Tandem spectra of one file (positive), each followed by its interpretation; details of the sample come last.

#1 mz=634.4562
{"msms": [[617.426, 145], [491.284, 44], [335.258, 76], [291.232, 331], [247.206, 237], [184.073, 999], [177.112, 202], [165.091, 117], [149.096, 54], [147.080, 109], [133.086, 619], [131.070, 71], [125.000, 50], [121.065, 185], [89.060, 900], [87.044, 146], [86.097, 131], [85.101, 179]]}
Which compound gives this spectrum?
Small ions: 149.096 C10H13O+, 133.086 C6H13O3+, 131.070 C6H11O3+, 121.065 C8H9O+, 89.060 C4H9O2+, 87.044 C4H7O2+, 86.097 C5H12N+, 85.101 C6H13+. tR 5.5 min.

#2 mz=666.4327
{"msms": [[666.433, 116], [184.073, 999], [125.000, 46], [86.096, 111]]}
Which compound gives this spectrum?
A weak lead: PC 25:1;O2, C33H64NO10P, [M+H]+. (p = 0.69). tR 5.5 min.
Annotated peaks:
m/z 86.096 C5H12N+
m/z 125.000 C2H6O4P+
m/z 666.433 precursor

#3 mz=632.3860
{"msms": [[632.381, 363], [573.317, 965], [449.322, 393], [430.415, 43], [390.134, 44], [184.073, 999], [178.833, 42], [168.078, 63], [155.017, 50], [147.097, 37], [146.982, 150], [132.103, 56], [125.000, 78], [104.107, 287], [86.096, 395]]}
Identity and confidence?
Small ions: 132.103 C6H14NO2+, 104.107 C5H14NO+, 86.096 C5H12N+. tR 5.6 min.

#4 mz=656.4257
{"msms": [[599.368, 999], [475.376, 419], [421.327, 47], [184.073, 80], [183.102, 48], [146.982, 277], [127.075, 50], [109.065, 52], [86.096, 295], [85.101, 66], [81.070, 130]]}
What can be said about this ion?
Formula candidates: C33H64NNaO8P+, score 0.52. Top candidate: [M+Na]+ of C33H64NO8P. Assuming C33H64NNaO8P+: fragment formulas: 599.368 C30H57NaO8P+, 421.327 C24H46NaO4+, 183.102 C10H15O3+, 146.982 C2H5NaO4P+, 127.075 C7H11O2+, 109.065 C7H9O+, 86.096 C5H12N+, 85.101 C6H13+, 81.070 C6H9+. tR 6.5 min.

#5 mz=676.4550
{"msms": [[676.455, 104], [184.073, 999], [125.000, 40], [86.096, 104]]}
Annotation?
Best ion formula, uncertain: C35H67NO9P+. tR 5.7 min.
Annotated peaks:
m/z 86.096 C5H12N+
m/z 676.455 precursor

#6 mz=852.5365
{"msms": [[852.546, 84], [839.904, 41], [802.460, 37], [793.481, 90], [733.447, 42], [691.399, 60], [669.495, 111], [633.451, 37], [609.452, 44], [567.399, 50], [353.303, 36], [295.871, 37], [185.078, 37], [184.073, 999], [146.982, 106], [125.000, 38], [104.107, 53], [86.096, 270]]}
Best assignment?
Small ions: 104.107 C5H14NO+, 86.096 C5H12N+. tR 7.6 min.

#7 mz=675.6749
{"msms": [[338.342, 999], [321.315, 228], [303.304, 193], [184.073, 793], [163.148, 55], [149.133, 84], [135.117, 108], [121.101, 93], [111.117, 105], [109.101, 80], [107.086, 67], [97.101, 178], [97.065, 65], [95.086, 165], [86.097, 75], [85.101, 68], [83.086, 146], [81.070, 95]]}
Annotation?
The ion at 338.342 would be the monomer if this is a proton-bound dimer. Small ions: 163.148 C12H19+, 149.133 C11H17+, 135.117 C10H15+, 121.101 C9H13+, 111.117 C8H15+, 109.101 C8H13+, 107.086 C8H11+, 97.101 C7H13+, 95.086 C7H11+, 86.097 C5H12N+, 85.101 C6H13+, 83.086 C6H11+, 81.070 C6H9+. tR 9.1 min.

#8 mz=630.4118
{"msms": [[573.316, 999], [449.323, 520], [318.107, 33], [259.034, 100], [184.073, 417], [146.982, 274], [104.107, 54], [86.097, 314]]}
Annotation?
Best ion formula, uncertain: C33H61NO8P+. Some main peaks are unassigned, so the spectrum may be mixed. tR 5.5 min.

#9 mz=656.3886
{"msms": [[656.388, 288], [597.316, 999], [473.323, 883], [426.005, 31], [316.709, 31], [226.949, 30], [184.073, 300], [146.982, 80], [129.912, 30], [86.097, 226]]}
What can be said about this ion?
A weak lead: PC 24:2;O, C32H60NO9P, [M+Na]+. (p = 0.59). tR 5.5 min.
Annotated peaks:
m/z 86.097 C5H12N+
m/z 146.982 C2H5NaO4P+
m/z 597.316 C29H51NaO9P+ (loss of C3H9N)
m/z 656.388 precursor

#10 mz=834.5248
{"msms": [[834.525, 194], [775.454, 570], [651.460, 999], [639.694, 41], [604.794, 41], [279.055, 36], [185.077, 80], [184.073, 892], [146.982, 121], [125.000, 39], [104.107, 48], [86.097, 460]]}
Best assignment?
Losses from the precursor: C3H9N to 775.454. Small ions: 86.097 C5H12N+. tR 6.8 min.

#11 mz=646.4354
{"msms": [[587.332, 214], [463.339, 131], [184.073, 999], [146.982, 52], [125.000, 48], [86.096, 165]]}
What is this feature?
Best ion formula, uncertain: C32H64NNaO8P+. What was isolated is the M+2 isotope of that ion. (p = 0.58). tR 6.0 min.

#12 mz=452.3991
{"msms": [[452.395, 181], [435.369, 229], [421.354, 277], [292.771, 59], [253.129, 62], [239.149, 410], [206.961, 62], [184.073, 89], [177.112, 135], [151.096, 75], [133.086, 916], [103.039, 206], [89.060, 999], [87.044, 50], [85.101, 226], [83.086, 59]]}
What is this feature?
Small ions: 133.086 C6H13O3+, 103.039 C4H7O3+, 89.060 C4H9O2+, 87.044 C4H7O2+, 85.101 C6H13+, 83.086 C6H11+. tR 6.2 min.

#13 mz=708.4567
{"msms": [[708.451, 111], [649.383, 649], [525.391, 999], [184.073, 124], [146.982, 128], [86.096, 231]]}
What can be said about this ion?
Losses from the precursor: C3H9N to 649.383. Formula candidates: C37H68NNaO8P+, score 0.70. Top candidate: [M+Na]+ of C37H68NO8P. Assuming C37H68NNaO8P+: assigned ions: 649.383 C34H59NaO8P+, 146.982 C2H5NaO4P+, 86.096 C5H12N+. tR 6.7 min.

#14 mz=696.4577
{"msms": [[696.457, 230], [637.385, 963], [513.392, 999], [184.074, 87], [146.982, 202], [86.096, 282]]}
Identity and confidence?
Losses from the precursor: C3H9N to 637.385. Formula candidates: C36H68NNaO8P+, score 0.79. Top candidate: [M+Na]+ of C36H68NO8P. Assuming C36H68NNaO8P+: fragment formulas: 637.385 C33H59NaO8P+, 146.982 C2H5NaO4P+, 86.096 C5H12N+. tR 6.9 min.

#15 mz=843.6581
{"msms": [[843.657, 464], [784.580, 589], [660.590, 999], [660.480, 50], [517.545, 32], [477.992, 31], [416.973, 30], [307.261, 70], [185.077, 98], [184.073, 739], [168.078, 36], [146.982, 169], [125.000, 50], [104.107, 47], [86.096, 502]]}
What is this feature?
Best ion formula, uncertain: C45H93N2NaO8P+. The call may need more than this one scan. (p = 0.52). tR 7.6 min.
Annotated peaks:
m/z 86.096 C5H12N+
m/z 104.107 C5H14NO+
m/z 146.982 C2H5NaO4P+
m/z 784.580 C42H84NNaO8P+ (loss of C3H9N)
m/z 843.657 precursor

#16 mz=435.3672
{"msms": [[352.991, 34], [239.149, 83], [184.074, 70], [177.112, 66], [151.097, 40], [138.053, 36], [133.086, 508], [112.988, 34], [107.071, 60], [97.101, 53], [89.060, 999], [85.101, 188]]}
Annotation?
[M+H]+ of C24H50O6; a weak lead is CCCCCCCCCCCCCCOCCOCCOCCOCCOCCO or something close to it. Class: Organooxygen compounds. (p = 0.57). tR 6.9 min.
Structure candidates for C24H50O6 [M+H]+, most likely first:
CCCCCCCCCCCCCCOCCOCCOCCOCCOCCO 0.57
something else 0.43
Annotated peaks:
m/z 85.101 C6H13+
m/z 97.101 C7H13+
m/z 107.071 C4H11O3+
m/z 239.149 C10H23O6+

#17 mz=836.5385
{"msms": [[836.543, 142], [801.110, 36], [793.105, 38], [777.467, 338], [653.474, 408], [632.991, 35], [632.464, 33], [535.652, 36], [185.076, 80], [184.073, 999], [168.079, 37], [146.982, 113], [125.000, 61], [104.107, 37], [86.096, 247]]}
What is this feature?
Losses from the precursor: C3H9N to 777.467. Small ions: 86.096 C5H12N+. tR 7.4 min.

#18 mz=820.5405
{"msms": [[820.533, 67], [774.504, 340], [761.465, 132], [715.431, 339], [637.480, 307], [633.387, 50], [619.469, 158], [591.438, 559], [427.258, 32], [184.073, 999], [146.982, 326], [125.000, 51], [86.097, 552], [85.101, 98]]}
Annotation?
Losses from the precursor: C3H9N to 761.465. Small ions: 86.097 C5H12N+, 85.101 C6H13+. tR 8.7 min.

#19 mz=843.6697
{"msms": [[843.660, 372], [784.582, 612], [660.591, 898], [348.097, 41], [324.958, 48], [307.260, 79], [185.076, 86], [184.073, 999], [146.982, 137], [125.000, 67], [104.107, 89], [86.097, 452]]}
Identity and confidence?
Small ions: 104.107 C5H14NO+, 86.097 C5H12N+. tR 6.9 min.

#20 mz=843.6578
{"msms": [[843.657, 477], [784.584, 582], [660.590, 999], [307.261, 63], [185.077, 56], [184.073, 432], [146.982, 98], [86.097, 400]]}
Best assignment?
Best ion formula, uncertain: C45H93N2NaO8P+. The call may need more than this one scan. (p = 0.62). tR 8.9 min.
Annotated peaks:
m/z 86.097 C5H12N+
m/z 146.982 C2H5NaO4P+
m/z 784.584 C42H84NNaO8P+ (loss of C3H9N)
m/z 843.657 precursor

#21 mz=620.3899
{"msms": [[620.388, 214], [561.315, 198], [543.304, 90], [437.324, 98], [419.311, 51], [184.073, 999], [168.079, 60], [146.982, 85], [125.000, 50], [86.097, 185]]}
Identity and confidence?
Best ion formula, uncertain: C31H59NO9P+. tR 5.4 min.
Annotated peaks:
m/z 86.097 C5H12N+
m/z 125.000 C2H6O4P+
m/z 168.079 C5H15NO3P+
m/z 620.388 precursor

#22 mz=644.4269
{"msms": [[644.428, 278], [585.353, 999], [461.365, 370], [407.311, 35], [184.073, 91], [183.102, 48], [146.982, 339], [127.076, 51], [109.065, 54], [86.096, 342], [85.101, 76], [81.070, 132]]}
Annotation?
Probably PC 24:0, C32H64NO8P, as [M+Na]+. (p = 0.85). tR 6.0 min.
Annotated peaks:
m/z 81.070 C6H9+
m/z 85.101 C6H13+
m/z 86.096 C5H12N+
m/z 109.065 C7H9O+
m/z 127.076 C7H11O2+
m/z 146.982 C2H5NaO4P+
m/z 183.102 C10H15O3+
m/z 461.365 C29H49O4+
m/z 585.353 C29H55NaO8P+ (loss of C3H9N)
m/z 644.428 precursor

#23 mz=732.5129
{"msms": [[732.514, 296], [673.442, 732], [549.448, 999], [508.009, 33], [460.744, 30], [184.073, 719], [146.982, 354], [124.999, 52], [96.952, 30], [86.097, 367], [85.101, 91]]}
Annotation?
Small ions: 86.097 C5H12N+, 85.101 C6H13+. Formula candidates: C37H76NNaO9P+, score 0.19. tR 8.0 min.

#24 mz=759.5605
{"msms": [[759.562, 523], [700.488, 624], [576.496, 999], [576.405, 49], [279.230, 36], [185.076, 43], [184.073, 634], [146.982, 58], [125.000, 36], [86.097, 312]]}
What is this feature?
A weak lead: SM 34:0;O4, C39H81N2O8P, [M+Na]+. (p = 0.60). tR 8.9 min.
Annotated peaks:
m/z 86.097 C5H12N+
m/z 146.982 C2H5NaO4P+
m/z 700.488 C36H72NNaO8P+ (loss of C3H9N)
m/z 759.562 precursor

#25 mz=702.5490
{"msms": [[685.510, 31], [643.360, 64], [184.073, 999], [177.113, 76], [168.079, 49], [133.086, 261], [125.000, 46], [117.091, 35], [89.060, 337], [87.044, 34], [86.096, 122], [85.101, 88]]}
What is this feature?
Small ions: 133.086 C6H13O3+, 89.060 C4H9O2+, 86.096 C5H12N+, 85.101 C6H13+. tR 5.7 min.

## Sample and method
Organism or sample type: Tunicata
MS platform: Q Exactive
Preparation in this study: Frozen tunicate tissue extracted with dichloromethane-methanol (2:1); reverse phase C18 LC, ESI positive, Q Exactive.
Run details: strain: Polysyncraton millepore; extract: dichloromethane-methanol (2:1); method: C18 reverse phase, ESI positive, Q Exactive; material: tunicate tissue
Title: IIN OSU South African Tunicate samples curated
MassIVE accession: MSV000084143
